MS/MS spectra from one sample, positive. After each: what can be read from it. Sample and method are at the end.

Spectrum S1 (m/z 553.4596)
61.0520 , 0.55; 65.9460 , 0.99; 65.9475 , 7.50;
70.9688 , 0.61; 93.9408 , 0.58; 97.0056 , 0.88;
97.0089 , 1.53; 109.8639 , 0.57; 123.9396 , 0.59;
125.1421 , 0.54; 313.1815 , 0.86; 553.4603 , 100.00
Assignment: Ion formula C35H62NaO3+; adduct and structure open. Another ion of the same compound would help confirm this. RT 791 s. Energy setting: 27.5.

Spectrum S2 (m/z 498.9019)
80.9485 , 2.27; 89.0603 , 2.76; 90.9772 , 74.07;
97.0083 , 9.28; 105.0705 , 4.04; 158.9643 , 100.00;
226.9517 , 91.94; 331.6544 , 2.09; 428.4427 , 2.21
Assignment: Reads as salt cluster ion (C7H3O10F6Na6+). Estimated probability 0.96. RT 791 s. Energy setting: 27.5.

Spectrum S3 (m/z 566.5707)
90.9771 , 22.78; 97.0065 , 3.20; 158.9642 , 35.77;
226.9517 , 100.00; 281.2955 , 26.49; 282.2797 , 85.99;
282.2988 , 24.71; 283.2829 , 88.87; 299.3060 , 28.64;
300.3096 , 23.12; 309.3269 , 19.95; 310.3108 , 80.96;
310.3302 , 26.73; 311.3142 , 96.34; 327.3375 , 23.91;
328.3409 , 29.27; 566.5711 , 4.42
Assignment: Ion formula C36H73N2O2+; adduct and structure open. The selected precursor is its M+1 isotope peak. RT 792 s. Energy setting: 27.5.

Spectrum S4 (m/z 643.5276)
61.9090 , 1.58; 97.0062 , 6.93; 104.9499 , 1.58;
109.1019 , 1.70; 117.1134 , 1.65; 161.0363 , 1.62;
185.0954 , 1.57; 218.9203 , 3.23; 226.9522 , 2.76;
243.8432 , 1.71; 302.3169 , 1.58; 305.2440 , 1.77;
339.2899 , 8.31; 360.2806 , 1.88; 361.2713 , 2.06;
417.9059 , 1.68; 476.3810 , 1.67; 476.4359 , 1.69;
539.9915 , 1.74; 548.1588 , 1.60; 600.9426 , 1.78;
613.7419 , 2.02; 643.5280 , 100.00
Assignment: Ion formula C39H72NaO5+; adduct and structure open. Another ion of the same compound would help confirm this. RT 792 s. Energy setting: 27.5.

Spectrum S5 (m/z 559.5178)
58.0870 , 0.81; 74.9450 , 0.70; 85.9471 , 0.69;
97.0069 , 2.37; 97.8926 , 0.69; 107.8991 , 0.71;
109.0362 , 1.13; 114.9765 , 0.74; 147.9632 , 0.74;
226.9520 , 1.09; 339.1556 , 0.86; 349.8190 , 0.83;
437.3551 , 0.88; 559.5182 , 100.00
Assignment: Ion formula C34H68N2NaO2+; adduct and structure open. Another ion of the same compound would help confirm this. RT 793 s. Energy setting: 27.5.

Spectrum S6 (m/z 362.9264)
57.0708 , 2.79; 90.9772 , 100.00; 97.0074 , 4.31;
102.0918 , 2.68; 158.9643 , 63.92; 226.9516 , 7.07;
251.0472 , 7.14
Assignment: Reads as salt cluster ion (C5H5O10Na6+). Estimated probability 0.94. RT 794 s. Energy setting: 27.5.

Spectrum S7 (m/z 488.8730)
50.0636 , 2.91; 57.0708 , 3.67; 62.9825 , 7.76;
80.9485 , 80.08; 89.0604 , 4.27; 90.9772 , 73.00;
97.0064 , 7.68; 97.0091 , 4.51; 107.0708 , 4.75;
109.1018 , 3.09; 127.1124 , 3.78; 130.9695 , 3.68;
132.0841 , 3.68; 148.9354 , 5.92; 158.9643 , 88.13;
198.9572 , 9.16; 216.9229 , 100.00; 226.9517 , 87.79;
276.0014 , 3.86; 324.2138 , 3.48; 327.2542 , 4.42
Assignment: Likely inorganic or metal-containing ion. Estimated probability 0.80. RT 795 s. Energy setting: 27.5.

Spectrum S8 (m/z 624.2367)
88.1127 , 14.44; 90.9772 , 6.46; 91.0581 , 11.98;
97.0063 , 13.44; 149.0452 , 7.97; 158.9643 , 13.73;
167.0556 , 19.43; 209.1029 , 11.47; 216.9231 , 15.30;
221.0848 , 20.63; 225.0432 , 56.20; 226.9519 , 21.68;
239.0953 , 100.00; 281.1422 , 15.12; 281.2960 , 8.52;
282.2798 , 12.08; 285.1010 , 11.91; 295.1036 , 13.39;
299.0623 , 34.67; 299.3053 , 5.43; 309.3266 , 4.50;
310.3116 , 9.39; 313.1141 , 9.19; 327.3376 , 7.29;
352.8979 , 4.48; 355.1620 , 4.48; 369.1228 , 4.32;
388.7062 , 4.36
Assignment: Likely siloxane background ion. Estimated probability 0.95. RT 795 s. Energy setting: 27.5.

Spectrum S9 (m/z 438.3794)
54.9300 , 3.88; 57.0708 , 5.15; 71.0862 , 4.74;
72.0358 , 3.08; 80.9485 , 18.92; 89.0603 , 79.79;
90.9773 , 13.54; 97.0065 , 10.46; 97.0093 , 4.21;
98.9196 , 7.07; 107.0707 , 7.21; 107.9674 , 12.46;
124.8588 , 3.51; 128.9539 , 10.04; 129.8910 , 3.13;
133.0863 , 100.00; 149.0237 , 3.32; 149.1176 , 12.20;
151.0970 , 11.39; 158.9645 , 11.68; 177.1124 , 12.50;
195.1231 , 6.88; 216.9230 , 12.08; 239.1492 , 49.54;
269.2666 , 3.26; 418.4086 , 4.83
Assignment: Ion C23H52NO6+, likely [M+NH4]+ of C23H48O6; structure open. Estimated probability 0.90. RT 796 s. Energy setting: 27.5.
Possible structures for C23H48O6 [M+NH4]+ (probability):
- 0.30 2-[2-[2-[2-(2-tridecoxyethoxy)ethoxy]ethoxy]ethoxy]ethanol, CCCCCCCCCCCCCOCCOCCOCCOCCOCCO
- 0.07 CCCCCCCCCCCC(C)OCCOCCOCCOCCOCCO (in silico)
- 0.63 none of these
Assigned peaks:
- 57.0708: C4H9+
- 71.0862: C5H11+
- 107.0707: C4H11O3+
- 149.1176: C7H17O3+
- 151.0970: C6H15O4+
- 195.1231: C8H19O5+
- 239.1492: C10H23O6+

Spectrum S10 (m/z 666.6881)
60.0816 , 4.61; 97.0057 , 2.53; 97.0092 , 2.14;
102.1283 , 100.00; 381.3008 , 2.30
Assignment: Small ions: 102.1283 C6H16N+. Formula candidates: C42H88N3O2+ (score 0.15, explains 63%). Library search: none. RT 797 s. Energy setting: 27.5.

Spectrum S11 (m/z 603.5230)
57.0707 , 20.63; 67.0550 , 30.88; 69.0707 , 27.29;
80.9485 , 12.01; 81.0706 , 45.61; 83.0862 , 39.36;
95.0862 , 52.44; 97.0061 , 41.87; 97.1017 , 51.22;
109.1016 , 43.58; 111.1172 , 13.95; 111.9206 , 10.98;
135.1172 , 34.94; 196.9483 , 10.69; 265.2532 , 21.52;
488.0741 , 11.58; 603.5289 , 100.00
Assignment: Small ions: 135.1172 C10H15+, 111.1172 C8H15+, 109.1016 C8H13+, 97.1017 C7H13+, 95.0862 C7H11+, 83.0862 C6H11+, 81.0706 C6H9+, 69.0707 C5H9+, 67.0550 C5H7+, 57.0707 C4H9+. Formula candidates: C34H72N2O4P+ (score 0.15, explains 76%); C41H67N2O+ (score 0.10, explains 76%). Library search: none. RT 797 s. Energy setting: 27.5.

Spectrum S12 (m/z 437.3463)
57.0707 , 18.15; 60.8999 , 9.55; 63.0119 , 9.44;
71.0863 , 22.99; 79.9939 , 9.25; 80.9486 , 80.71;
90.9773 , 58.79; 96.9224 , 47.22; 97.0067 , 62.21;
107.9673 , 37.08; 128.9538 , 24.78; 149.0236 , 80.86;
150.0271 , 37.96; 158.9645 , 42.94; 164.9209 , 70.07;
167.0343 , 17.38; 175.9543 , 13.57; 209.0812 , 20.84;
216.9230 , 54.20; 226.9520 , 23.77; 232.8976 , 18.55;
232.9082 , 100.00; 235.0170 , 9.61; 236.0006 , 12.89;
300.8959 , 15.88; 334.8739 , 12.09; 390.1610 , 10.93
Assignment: Ion formula C26H46NO4+; adduct and structure open. The selected precursor is its M+1 isotope peak. RT 797 s. Energy setting: 27.5.

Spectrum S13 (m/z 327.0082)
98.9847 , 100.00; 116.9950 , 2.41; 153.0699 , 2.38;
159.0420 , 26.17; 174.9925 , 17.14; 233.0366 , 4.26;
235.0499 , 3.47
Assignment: Best ion formula, uncertain: C9H19Cl3O4P+. RT 799 s. Energy setting: 27.5.

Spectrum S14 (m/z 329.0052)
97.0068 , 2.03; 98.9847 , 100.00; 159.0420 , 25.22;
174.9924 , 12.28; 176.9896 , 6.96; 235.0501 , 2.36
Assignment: Best ion formula, uncertain: C9H19Cl3O4P+. The selected precursor is its M+2 isotope peak. RT 799 s. Energy setting: 27.5.

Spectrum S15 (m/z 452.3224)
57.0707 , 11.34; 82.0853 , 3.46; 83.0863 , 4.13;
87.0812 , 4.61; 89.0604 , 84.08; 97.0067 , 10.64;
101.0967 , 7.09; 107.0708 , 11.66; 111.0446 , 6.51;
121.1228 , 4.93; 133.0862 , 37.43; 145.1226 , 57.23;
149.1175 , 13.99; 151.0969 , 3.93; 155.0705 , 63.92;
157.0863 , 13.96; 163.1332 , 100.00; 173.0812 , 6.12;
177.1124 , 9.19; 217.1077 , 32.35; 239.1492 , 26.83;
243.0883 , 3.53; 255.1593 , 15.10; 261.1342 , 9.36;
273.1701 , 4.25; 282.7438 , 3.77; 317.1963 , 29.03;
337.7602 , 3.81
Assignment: Likely Bis[2-(2-butoxyethoxy)ethyl] hexandioate, CCCCOCCOCCOC(=O)CCCCC(=O)OCCOCCOCCCC (C22H42O8, [M+NH4]+). Estimated probability 0.72. RT 800 s. Energy setting: 27.5.
Possible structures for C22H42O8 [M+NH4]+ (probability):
- 0.72 Bis[2-(2-butoxyethoxy)ethyl] hexandioate, CCCCOCCOCCOC(=O)CCCCC(=O)OCCOCCOCCCC
- 0.28 none of these
Assigned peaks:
- 57.0707: C4H9+
- 83.0863: C6H11+
- 87.0812: C5H11O+
- 89.0604: C4H9O2+
- 101.0967: C6H13O+
- 107.0708: C4H11O3+
- 111.0446: C6H7O2+
- 133.0862: C6H13O3+
- 145.1226: C8H17O2+
- 149.1175: C7H17O3+
- 155.0705: C8H11O3+
- 157.0863: C8H13O3+
- 163.1332: C8H19O3+
- 173.0812: C8H13O4+
- 177.1124: C8H17O4+
- 217.1077: C10H17O5+
- 239.1492: C10H23O6+

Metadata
Sample origin: Homo sapiens
Acquired on: Thermo Q Exactive Orbitrap
Sample: material: Adipocyte spheroids; extract: hexane phase; strain: TERT-hWA; treatment: adipogenic differentiation cocktail; time: day 12; method: hexane phase; reversed phase C18; positive mode
Project: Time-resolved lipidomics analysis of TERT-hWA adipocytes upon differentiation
